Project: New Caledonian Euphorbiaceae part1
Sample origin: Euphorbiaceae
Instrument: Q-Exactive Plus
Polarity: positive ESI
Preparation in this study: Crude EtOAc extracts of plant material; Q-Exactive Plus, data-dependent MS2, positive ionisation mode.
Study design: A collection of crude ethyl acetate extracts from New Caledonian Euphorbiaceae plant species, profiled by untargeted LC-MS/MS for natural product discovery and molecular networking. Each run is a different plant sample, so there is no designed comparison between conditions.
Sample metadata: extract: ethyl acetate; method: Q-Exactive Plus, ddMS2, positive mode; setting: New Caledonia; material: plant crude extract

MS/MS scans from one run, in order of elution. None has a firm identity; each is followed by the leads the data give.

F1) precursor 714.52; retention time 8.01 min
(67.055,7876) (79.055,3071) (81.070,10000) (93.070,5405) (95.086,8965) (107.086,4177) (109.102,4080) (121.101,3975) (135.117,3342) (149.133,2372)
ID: Fragments with one fitting formula: 149.133 C11H17+, 109.102 C8H13+, 107.086 C8H11+, 95.086 C7H11+, 93.070 C7H9+, 81.070 C6H9+, 79.055 C6H7+, 67.055 C5H7+.

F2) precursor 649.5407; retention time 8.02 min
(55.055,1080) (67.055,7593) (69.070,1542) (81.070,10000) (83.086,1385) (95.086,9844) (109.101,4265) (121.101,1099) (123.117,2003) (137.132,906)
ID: Fragments with one fitting formula: 137.132 C10H17+, 109.101 C8H13+, 95.086 C7H11+, 83.086 C6H11+, 81.070 C6H9+, 69.070 C5H9+, 67.055 C5H7+.

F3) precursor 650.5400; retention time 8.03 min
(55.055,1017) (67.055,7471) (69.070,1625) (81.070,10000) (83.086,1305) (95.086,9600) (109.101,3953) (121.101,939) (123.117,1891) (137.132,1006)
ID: Fragments with one fitting formula: 109.101 C8H13+, 95.086 C7H11+, 83.086 C6H11+, 81.070 C6H9+, 69.070 C5H9+, 67.055 C5H7+, 55.055 C4H7+.

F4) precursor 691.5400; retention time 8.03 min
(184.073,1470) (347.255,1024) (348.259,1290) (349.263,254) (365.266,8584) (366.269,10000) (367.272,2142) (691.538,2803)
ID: No annotation.

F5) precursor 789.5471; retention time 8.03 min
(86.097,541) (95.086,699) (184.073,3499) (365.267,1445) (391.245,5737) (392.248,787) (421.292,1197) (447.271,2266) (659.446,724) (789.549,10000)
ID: Fragments with one fitting formula: 95.086 C7H11+, 86.097 C5H12N+.

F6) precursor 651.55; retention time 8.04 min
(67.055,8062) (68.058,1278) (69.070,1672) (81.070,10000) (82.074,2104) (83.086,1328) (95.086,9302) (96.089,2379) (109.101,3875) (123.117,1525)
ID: Fragments with one fitting formula: 109.101 C8H13+, 95.086 C7H11+, 83.086 C6H11+, 81.070 C6H9+, 69.070 C5H9+, 67.055 C5H7+.

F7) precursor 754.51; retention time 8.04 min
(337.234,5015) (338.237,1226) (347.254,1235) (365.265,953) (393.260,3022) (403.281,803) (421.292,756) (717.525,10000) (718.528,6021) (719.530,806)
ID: Unknown.

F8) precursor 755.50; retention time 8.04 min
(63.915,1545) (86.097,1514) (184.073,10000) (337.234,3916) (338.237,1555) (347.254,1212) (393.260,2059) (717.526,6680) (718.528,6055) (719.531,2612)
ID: Fragments with one fitting formula: 86.097 C5H12N+.

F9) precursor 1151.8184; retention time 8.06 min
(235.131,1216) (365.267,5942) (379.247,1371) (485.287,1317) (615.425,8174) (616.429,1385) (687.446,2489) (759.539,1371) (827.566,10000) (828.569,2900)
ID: No confident match or formula.

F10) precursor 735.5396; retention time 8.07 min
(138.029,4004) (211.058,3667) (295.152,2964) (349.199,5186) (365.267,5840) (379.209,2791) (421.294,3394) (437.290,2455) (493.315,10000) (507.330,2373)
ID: Unassigned.

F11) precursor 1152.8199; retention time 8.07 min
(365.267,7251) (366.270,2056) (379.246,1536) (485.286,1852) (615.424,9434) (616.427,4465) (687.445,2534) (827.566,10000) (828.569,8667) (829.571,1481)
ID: Not annotated.

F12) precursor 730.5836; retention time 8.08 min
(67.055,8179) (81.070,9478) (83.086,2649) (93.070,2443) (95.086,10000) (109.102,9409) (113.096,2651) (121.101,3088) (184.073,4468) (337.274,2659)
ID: Fragments with one fitting formula: 113.096 C7H13O+, 109.102 C8H13+, 95.086 C7H11+, 93.070 C7H9+, 83.086 C6H11+, 81.070 C6H9+, 67.055 C5H7+.

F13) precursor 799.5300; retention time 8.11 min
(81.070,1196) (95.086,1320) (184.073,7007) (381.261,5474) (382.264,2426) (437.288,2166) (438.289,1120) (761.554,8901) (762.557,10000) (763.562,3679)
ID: Fragments with one fitting formula: 95.086 C7H11+, 81.070 C6H9+.

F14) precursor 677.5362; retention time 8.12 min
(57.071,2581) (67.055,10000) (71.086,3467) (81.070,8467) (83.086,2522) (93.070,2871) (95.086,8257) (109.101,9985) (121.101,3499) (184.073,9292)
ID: Fragments with one fitting formula: 109.101 C8H13+, 95.086 C7H11+, 93.070 C7H9+, 83.086 C6H11+, 81.070 C6H9+, 71.086 C5H11+, 67.055 C5H7+.

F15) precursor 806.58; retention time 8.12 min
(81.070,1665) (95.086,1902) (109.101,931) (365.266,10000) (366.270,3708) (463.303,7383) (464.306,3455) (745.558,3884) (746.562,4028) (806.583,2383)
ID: Fragments with one fitting formula: 109.101 C8H13+, 95.086 C7H11+, 81.070 C6H9+.

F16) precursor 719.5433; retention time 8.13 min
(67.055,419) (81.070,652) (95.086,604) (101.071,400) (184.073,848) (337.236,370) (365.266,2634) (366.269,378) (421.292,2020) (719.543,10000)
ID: Fragments with one fitting formula: 101.071 C4H9N2O+, 95.086 C7H11+, 81.070 C6H9+, 67.055 C5H7+.

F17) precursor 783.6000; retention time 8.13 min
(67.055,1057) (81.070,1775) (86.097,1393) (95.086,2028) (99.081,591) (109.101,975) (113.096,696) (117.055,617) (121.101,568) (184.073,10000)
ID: Fragments with one fitting formula: 117.055 C5H9O3+, 113.096 C7H13O+, 109.101 C8H13+, 99.081 C6H11O+, 95.086 C7H11+, 86.097 C5H12N+, 81.070 C6H9+, 67.055 C5H7+.

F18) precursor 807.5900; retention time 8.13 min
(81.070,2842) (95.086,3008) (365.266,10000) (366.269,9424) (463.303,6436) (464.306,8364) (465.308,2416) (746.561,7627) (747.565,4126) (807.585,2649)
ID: Fragments with one fitting formula: 95.086 C7H11+, 81.070 C6H9+.

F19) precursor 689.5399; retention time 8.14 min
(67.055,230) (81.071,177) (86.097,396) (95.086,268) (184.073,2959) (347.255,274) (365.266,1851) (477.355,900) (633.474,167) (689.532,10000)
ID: Fragments with one fitting formula: 95.086 C7H11+, 86.097 C5H12N+, 81.071 C6H9+.

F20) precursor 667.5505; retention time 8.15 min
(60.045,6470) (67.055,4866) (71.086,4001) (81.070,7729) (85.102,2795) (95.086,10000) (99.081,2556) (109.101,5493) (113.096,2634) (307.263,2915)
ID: Fragments with one fitting formula: 113.096 C7H13O+, 109.101 C8H13+, 99.081 C6H11O+, 95.086 C7H11+, 85.102 C6H13+, 81.070 C6H9+, 71.086 C5H11+, 67.055 C5H7+, 60.045 C2H6NO+.

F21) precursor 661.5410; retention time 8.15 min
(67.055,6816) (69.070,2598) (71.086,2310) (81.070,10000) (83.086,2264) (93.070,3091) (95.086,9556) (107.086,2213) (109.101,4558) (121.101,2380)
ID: Fragments with one fitting formula: 109.101 C8H13+, 107.086 C8H11+, 95.086 C7H11+, 93.070 C7H9+, 83.086 C6H11+, 81.070 C6H9+, 71.086 C5H11+, 69.070 C5H9+, 67.055 C5H7+.

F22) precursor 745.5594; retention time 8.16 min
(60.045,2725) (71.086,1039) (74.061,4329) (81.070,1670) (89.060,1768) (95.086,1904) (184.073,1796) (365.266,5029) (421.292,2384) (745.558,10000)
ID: Fragments with one fitting formula: 95.086 C7H11+, 89.060 C4H9O2+, 81.070 C6H9+, 74.061 C3H8NO+, 71.086 C5H11+, 60.045 C2H6NO+. Possible markers: 89.060 (polyethylene glycol unit).

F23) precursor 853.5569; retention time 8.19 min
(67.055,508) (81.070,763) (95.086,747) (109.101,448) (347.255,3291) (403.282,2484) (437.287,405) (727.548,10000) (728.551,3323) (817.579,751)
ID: Fragments with one fitting formula: 95.086 C7H11+, 81.070 C6H9+, 67.055 C5H7+.

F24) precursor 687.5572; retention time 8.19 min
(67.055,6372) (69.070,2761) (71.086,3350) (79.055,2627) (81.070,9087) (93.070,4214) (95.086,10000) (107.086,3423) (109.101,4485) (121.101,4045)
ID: Fragments with one fitting formula: 109.101 C8H13+, 107.086 C8H11+, 95.086 C7H11+, 93.070 C7H9+, 81.070 C6H9+, 79.055 C6H7+, 71.086 C5H11+, 69.070 C5H9+, 67.055 C5H7+.

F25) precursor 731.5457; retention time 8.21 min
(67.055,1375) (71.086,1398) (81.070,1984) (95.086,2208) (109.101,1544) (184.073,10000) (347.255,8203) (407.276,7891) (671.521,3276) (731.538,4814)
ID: Fragments with one fitting formula: 109.101 C8H13+, 95.086 C7H11+, 81.070 C6H9+, 71.086 C5H11+, 67.055 C5H7+.

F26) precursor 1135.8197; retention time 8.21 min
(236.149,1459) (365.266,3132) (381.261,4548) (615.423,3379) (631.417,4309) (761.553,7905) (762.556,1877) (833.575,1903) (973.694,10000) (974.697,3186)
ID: No annotation.

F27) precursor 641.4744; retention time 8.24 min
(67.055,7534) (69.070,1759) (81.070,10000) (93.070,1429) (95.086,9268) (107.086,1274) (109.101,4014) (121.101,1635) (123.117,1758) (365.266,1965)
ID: Fragments with one fitting formula: 109.101 C8H13+, 107.086 C8H11+, 95.086 C7H11+, 93.070 C7H9+, 81.070 C6H9+, 69.070 C5H9+, 67.055 C5H7+.

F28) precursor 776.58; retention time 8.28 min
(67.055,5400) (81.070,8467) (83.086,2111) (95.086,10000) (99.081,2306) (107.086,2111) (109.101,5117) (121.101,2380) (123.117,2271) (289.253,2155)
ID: Fragments with one fitting formula: 109.101 C8H13+, 107.086 C8H11+, 99.081 C6H11O+, 95.086 C7H11+, 83.086 C6H11+, 81.070 C6H9+, 67.055 C5H7+.

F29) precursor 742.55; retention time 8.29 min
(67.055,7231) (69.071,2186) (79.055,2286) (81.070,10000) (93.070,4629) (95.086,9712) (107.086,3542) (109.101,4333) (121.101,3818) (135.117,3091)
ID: Fragments with one fitting formula: 109.101 C8H13+, 107.086 C8H11+, 95.086 C7H11+, 93.070 C7H9+, 81.070 C6H9+, 79.055 C6H7+, 69.071 C5H9+, 67.055 C5H7+.

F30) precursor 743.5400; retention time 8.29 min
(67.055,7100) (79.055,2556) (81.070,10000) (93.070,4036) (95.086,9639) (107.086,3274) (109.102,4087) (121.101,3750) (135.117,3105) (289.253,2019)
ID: Fragments with one fitting formula: 109.102 C8H13+, 107.086 C8H11+, 95.086 C7H11+, 93.070 C7H9+, 81.070 C6H9+, 79.055 C6H7+, 67.055 C5H7+.

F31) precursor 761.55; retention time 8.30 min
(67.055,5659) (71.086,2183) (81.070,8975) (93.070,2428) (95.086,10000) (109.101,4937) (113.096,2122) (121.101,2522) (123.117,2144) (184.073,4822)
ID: Fragments with one fitting formula: 113.096 C7H13O+, 109.101 C8H13+, 95.086 C7H11+, 93.070 C7H9+, 81.070 C6H9+, 71.086 C5H11+, 67.055 C5H7+.

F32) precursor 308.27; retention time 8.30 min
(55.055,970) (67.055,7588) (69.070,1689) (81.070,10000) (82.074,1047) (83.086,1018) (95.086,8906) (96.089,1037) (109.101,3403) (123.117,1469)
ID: Fragments with one fitting formula: 109.101 C8H13+, 95.086 C7H11+, 83.086 C6H11+, 81.070 C6H9+, 69.070 C5H9+, 67.055 C5H7+.

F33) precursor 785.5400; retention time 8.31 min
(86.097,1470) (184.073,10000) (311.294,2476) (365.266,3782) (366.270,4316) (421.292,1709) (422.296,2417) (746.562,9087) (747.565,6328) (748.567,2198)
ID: Fragments with one fitting formula: 86.097 C5H12N+.

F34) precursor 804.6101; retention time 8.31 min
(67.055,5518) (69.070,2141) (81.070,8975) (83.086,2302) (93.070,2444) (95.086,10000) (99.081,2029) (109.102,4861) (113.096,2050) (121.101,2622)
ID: Fragments with one fitting formula: 113.096 C7H13O+, 109.102 C8H13+, 99.081 C6H11O+, 95.086 C7H11+, 93.070 C7H9+, 83.086 C6H11+, 81.070 C6H9+, 69.070 C5H9+, 67.055 C5H7+.
